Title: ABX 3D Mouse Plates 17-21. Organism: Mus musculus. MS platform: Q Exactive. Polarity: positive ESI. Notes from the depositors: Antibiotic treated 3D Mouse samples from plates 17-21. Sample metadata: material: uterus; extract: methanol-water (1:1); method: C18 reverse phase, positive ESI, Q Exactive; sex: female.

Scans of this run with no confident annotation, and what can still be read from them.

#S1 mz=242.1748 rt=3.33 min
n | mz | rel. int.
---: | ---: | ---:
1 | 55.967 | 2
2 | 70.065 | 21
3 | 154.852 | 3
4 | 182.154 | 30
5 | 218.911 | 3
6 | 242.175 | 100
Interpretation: Ion C13H24NO3+, likely [M+H]+ of C13H23NO3; structure open.
Fragment ions: m/z 242.175 C13H24NO3+ precursor; m/z 182.154 C11H20NO+; m/z 70.065 C4H8N+

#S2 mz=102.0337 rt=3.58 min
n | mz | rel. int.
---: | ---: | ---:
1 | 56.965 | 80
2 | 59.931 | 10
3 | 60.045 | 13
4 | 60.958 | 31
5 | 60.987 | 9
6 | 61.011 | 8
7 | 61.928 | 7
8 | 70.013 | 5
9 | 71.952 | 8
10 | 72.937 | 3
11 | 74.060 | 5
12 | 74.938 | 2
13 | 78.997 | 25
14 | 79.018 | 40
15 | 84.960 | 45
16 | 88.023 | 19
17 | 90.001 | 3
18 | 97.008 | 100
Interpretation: Unassigned.

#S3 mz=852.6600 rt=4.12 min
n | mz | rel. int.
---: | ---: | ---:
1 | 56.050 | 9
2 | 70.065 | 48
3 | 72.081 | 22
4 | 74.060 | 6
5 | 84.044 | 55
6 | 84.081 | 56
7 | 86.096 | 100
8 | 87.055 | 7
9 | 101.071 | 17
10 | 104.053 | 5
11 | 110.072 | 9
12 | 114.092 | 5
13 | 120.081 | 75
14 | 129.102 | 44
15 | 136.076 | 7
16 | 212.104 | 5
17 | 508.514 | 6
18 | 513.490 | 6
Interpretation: By mass alone: 136.076 C8H10NO+, 129.102 C6H13N2O+, 120.081 C8H10N+, 101.071 C4H9N2O+, 87.055 C3H7N2O+, 86.096 C5H12N+, 84.081 C5H10N+, 84.044 C4H6NO+, 74.060 C3H8NO+, 72.081 C4H10N+, 70.065 C4H8N+, 56.050 C3H6N+. Often a marker: 120.081 (phenylalanine immonium), 86.096 (leucine or isoleucine immonium), 84.081 (lysine or pipecolate immonium); isomers are possible.

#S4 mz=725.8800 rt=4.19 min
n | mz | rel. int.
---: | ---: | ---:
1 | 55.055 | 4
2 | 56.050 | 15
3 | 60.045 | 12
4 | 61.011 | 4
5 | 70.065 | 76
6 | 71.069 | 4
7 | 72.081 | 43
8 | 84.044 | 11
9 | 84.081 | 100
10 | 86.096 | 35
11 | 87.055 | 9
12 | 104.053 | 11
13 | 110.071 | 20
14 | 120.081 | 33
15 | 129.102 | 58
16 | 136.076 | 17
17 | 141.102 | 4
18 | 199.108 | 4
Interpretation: By mass alone: 136.076 C8H10NO+, 129.102 C6H13N2O+, 120.081 C8H10N+, 110.071 C5H8N3+, 87.055 C3H7N2O+, 86.096 C5H12N+, 84.081 C5H10N+, 84.044 C4H6NO+, 72.081 C4H10N+, 70.065 C4H8N+, 60.045 C2H6NO+, 56.050 C3H6N+. Often a marker: 136.076 (tyrosine immonium), 120.081 (phenylalanine immonium), 110.071 (histidine immonium); isomers are possible.

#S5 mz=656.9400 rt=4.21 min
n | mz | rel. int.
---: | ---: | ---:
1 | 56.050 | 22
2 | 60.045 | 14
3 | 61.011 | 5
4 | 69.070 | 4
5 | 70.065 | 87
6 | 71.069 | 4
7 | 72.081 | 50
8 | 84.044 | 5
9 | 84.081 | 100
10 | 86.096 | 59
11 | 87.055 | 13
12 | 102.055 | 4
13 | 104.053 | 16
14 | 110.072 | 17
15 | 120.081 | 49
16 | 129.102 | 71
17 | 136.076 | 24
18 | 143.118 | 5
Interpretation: By mass alone: 136.076 C8H10NO+, 129.102 C6H13N2O+, 120.081 C8H10N+, 87.055 C3H7N2O+, 86.096 C5H12N+, 84.081 C5H10N+, 84.044 C4H6NO+, 72.081 C4H10N+, 70.065 C4H8N+, 60.045 C2H6NO+, 56.050 C3H6N+. Often a marker: 136.076 (tyrosine immonium), 120.081 (phenylalanine immonium), 86.096 (leucine or isoleucine immonium); isomers are possible.

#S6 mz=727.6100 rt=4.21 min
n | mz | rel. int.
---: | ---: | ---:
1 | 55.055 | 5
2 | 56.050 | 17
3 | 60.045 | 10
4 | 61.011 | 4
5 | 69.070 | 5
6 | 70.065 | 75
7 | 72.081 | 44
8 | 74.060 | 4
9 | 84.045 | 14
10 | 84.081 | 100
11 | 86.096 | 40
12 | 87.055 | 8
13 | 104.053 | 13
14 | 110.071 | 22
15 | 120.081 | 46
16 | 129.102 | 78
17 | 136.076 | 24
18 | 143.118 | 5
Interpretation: By mass alone: 136.076 C8H10NO+, 129.102 C6H13N2O+, 120.081 C8H10N+, 110.071 C5H8N3+, 87.055 C3H7N2O+, 86.096 C5H12N+, 84.081 C5H10N+, 84.045 C4H6NO+, 72.081 C4H10N+, 70.065 C4H8N+, 60.045 C2H6NO+, 56.050 C3H6N+. Often a marker: 136.076 (tyrosine immonium), 120.081 (phenylalanine immonium), 110.071 (histidine immonium); isomers are possible.

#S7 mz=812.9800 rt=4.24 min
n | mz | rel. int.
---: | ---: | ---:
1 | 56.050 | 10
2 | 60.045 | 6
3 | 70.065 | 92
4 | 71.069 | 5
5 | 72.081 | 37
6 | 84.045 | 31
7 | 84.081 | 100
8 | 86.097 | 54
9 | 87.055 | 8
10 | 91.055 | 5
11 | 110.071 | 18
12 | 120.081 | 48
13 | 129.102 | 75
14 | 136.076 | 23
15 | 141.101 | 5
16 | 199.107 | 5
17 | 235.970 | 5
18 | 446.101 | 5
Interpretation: By mass alone: 136.076 C8H10NO+, 129.102 C6H13N2O+, 120.081 C8H10N+, 110.071 C5H8N3+, 87.055 C3H7N2O+, 86.097 C5H12N+, 84.081 C5H10N+, 84.045 C4H6NO+, 72.081 C4H10N+, 70.065 C4H8N+, 60.045 C2H6NO+, 56.050 C3H6N+. Often a marker: 136.076 (tyrosine immonium), 120.081 (phenylalanine immonium), 110.071 (histidine immonium); isomers are possible.

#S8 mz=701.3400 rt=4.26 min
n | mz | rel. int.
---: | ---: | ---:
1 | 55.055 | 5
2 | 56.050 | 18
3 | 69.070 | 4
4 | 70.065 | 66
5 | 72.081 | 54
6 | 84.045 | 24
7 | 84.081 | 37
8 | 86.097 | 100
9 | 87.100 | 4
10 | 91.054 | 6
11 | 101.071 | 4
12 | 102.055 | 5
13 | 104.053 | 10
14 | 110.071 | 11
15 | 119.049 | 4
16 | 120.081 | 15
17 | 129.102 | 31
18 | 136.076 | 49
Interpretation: By mass alone: 136.076 C8H10NO+, 129.102 C6H13N2O+, 120.081 C8H10N+, 110.071 C5H8N3+, 91.054 C7H7+, 86.097 C5H12N+, 84.081 C5H10N+, 84.045 C4H6NO+, 72.081 C4H10N+, 70.065 C4H8N+, 56.050 C3H6N+. Often a marker: 136.076 (tyrosine immonium), 86.097 (leucine or isoleucine immonium), 84.081 (lysine or pipecolate immonium); isomers are possible.

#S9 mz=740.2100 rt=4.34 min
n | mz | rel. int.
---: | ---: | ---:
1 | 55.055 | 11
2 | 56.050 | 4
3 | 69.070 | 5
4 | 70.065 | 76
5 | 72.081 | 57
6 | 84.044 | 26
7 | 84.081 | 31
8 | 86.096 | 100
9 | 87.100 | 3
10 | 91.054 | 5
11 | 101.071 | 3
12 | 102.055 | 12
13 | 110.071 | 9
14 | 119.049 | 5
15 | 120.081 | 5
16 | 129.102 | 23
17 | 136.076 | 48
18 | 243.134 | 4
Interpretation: By mass alone: 136.076 C8H10NO+, 129.102 C6H13N2O+, 120.081 C8H10N+, 110.071 C5H8N3+, 102.055 C4H8NO2+, 91.054 C7H7+, 86.096 C5H12N+, 84.081 C5H10N+, 84.044 C4H6NO+, 72.081 C4H10N+, 70.065 C4H8N+, 55.055 C4H7+. Often a marker: 136.076 (tyrosine immonium), 86.096 (leucine or isoleucine immonium), 84.081 (lysine or pipecolate immonium); isomers are possible.

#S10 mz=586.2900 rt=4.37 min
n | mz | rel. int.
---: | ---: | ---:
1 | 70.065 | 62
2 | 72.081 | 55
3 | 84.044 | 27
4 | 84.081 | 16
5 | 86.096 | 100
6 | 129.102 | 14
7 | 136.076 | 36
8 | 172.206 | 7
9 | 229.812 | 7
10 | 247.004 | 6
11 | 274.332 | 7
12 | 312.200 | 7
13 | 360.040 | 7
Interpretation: By mass alone: 172.206 C11H26N+, 136.076 C8H10NO+, 129.102 C6H13N2O+, 86.096 C5H12N+, 84.081 C5H10N+, 84.044 C4H6NO+, 72.081 C4H10N+, 70.065 C4H8N+. Often a marker: 136.076 (tyrosine immonium), 86.096 (leucine or isoleucine immonium), 84.081 (lysine or pipecolate immonium); isomers are possible.

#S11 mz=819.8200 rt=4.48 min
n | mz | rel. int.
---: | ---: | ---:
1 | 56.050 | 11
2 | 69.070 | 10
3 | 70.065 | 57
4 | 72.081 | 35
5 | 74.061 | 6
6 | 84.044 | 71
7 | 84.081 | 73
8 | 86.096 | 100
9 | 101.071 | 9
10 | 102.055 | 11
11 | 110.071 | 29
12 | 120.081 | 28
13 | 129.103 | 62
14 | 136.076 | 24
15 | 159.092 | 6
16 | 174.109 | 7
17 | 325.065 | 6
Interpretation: By mass alone: 159.092 C10H11N2+, 136.076 C8H10NO+, 129.103 C6H13N2O+, 120.081 C8H10N+, 110.071 C5H8N3+, 102.055 C4H8NO2+, 101.071 C4H9N2O+, 86.096 C5H12N+, 84.081 C5H10N+, 84.044 C4H6NO+, 74.061 C3H8NO+, 72.081 C4H10N+, 70.065 C4H8N+, 69.070 C5H9+, 56.050 C3H6N+. Often a marker: 136.076 (tyrosine immonium), 120.081 (phenylalanine immonium), 110.071 (histidine immonium); isomers are possible.

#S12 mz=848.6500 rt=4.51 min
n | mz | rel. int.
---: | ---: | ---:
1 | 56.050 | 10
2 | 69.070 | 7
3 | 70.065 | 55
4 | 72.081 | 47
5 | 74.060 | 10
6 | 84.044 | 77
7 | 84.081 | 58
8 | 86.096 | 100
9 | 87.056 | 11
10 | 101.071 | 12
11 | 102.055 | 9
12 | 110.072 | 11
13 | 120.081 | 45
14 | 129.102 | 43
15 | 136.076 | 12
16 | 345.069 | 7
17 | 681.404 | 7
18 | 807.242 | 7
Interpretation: By mass alone: 136.076 C8H10NO+, 129.102 C6H13N2O+, 120.081 C8H10N+, 102.055 C4H8NO2+, 101.071 C4H9N2O+, 87.056 C3H7N2O+, 86.096 C5H12N+, 84.081 C5H10N+, 84.044 C4H6NO+, 74.060 C3H8NO+, 72.081 C4H10N+, 70.065 C4H8N+, 69.070 C5H9+, 56.050 C3H6N+. Often a marker: 120.081 (phenylalanine immonium), 86.096 (leucine or isoleucine immonium), 84.081 (lysine or pipecolate immonium); isomers are possible.

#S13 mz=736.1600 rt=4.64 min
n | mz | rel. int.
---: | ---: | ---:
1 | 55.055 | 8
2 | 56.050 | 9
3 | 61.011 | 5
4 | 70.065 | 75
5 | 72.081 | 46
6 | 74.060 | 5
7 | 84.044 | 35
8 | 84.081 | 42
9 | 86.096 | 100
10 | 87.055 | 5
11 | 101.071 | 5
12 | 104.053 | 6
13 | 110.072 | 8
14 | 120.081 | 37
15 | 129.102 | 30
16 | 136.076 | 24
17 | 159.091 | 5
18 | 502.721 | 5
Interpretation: By mass alone: 136.076 C8H10NO+, 129.102 C6H13N2O+, 120.081 C8H10N+, 101.071 C4H9N2O+, 87.055 C3H7N2O+, 86.096 C5H12N+, 84.081 C5H10N+, 84.044 C4H6NO+, 72.081 C4H10N+, 70.065 C4H8N+, 56.050 C3H6N+, 55.055 C4H7+. Often a marker: 136.076 (tyrosine immonium), 120.081 (phenylalanine immonium), 86.096 (leucine or isoleucine immonium); isomers are possible.

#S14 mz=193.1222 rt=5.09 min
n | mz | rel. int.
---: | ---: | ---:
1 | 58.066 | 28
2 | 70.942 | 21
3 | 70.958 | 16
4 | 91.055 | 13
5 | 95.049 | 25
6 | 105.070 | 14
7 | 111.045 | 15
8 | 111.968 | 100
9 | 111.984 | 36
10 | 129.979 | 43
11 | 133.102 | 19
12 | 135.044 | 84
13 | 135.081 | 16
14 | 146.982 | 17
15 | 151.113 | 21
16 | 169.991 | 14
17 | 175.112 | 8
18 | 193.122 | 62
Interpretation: The ion is C12H17O2+. Some main peaks are unassigned, so the spectrum may be mixed.

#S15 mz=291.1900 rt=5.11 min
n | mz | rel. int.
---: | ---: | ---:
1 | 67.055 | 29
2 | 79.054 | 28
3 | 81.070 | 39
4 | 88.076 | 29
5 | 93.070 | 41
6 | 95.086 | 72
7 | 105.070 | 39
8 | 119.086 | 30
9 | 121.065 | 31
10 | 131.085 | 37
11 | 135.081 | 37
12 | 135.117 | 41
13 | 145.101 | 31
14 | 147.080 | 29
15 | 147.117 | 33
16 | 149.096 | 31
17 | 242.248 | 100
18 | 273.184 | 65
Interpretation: By mass alone: 147.117 C11H15+, 145.101 C11H13+, 135.117 C10H15+, 131.085 C10H11+, 119.086 C9H11+, 105.070 C8H9+, 95.086 C7H11+, 93.070 C7H9+, 88.076 C4H10NO+, 81.070 C6H9+, 79.054 C6H7+, 67.055 C5H7+.

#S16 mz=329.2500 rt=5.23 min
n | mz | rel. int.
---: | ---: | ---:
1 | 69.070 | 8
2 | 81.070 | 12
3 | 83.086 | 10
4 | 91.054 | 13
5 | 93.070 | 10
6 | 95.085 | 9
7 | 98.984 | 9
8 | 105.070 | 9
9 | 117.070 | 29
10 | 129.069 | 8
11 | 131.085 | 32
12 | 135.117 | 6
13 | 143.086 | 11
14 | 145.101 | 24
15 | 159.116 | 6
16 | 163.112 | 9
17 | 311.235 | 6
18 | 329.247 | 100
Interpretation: Formula candidates: C19H37O2S+ (80% of fragment height). Top candidate: [M+H]+ of C19H36O2S. Under C19H37O2S+: fragment formulas: 163.112 C11H15O+, 159.116 C12H15+, 145.101 C11H13+, 135.117 C10H15+, 131.085 C10H11+, 117.070 C9H9+, 105.070 C8H9+, 95.085 C7H11+, 93.070 C7H9+, 91.054 C7H7+, 83.086 C6H11+, 81.070 C6H9+, 69.070 C5H9+.

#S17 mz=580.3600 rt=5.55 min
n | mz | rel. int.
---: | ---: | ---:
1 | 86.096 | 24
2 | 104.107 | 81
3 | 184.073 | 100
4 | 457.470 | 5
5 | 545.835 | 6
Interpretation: Ion C28H55NO9P+, likely [M+H]+ of C28H54NO9P; structure open. Likely class: Glycerophospholipids.
Fragment ions: m/z 184.073 C5H15NO4P+; m/z 104.107 C5H14NO+; m/z 86.096 C5H12N+

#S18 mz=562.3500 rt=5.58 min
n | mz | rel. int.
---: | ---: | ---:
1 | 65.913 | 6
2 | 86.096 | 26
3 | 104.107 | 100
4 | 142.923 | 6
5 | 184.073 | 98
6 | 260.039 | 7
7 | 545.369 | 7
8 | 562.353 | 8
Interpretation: Likely the lipid PC 20:2 (C28H52NO8P, [M+H]+).
Fragment ions: m/z 562.353 C28H53NO8P+ precursor; m/z 184.073 C5H15NO4P+; m/z 104.107 C5H14NO+; m/z 86.096 C5H12N+

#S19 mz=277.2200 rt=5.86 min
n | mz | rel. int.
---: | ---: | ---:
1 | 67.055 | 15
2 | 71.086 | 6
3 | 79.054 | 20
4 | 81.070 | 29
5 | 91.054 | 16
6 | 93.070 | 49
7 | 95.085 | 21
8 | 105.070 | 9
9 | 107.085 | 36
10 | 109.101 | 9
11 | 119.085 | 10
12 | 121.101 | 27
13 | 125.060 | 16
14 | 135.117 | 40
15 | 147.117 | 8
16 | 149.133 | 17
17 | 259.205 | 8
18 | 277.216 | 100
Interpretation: By mass alone: 71.086 C5H11+, 67.055 C5H7+.

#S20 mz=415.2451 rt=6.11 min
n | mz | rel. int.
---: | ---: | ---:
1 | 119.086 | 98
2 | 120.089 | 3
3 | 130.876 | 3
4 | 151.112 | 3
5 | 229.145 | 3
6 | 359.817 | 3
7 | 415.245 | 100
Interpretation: Best ion formula, uncertain: C23H36NaO5+. Another ion of the same compound would help confirm this.
Fragment ions: m/z 415.245 C23H36NaO5+ precursor; m/z 119.086 C9H11+

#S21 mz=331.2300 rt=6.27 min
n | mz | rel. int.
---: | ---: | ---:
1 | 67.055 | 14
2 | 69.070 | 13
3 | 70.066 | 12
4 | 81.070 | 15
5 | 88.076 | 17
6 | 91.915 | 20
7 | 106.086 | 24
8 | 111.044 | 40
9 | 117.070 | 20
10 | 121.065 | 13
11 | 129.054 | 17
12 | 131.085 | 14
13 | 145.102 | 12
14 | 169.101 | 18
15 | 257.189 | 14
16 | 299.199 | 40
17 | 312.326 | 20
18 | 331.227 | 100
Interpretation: By mass alone: 131.085 C10H11+, 129.054 C6H9O3+, 121.065 C8H9O+, 117.070 C9H9+, 111.044 C6H7O2+, 106.086 C4H12NO2+, 88.076 C4H10NO+, 81.070 C6H9+, 70.066 C4H8N+, 69.070 C5H9+, 67.055 C5H7+. Often a marker: 70.066 (proline immonium); isomers are possible.

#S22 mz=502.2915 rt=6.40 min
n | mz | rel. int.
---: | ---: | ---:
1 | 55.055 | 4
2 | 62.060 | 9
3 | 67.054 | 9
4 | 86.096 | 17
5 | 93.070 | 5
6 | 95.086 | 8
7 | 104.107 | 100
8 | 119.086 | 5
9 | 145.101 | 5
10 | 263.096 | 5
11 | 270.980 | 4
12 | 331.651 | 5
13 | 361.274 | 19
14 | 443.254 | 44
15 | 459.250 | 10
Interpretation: Best ion formula, uncertain: C23H46NNaO7P+. This scan alone may not settle the call.
Fragment ions: m/z 459.250 C21H41NaO7P+; m/z 145.101 C11H13+; m/z 119.086 C9H11+; m/z 104.107 C5H14NO+; m/z 95.086 C7H11+; m/z 93.070 C7H9+; m/z 86.096 C5H12N+; m/z 67.054 C5H7+; m/z 62.060 C2H8NO+; m/z 55.055 C4H7+

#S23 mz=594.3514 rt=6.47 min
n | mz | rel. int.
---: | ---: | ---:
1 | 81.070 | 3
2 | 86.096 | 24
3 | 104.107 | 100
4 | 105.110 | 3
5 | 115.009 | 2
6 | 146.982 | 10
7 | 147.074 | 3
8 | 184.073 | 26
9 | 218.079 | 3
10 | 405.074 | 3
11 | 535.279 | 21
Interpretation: A weak lead: LPC 22:4, C30H54NO7P, [M+Na]+.
Fragment ions: m/z 535.279 C27H45NaO7P+; m/z 146.982 C2H5NaO4P+; m/z 104.107 C5H14NO+; m/z 86.096 C5H12N+

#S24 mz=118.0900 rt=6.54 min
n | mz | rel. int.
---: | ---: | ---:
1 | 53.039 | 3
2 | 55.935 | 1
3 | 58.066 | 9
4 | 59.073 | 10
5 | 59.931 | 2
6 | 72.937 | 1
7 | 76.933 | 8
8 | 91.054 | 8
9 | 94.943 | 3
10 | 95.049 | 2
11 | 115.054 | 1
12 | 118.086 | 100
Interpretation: Unknown.

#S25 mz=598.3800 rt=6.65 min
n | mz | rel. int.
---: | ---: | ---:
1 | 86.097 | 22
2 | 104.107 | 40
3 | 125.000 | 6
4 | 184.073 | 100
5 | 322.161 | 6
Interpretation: By mass alone: 104.107 C5H14NO+, 86.097 C5H12N+. Often a marker: 104.107 (choline); isomers are possible.
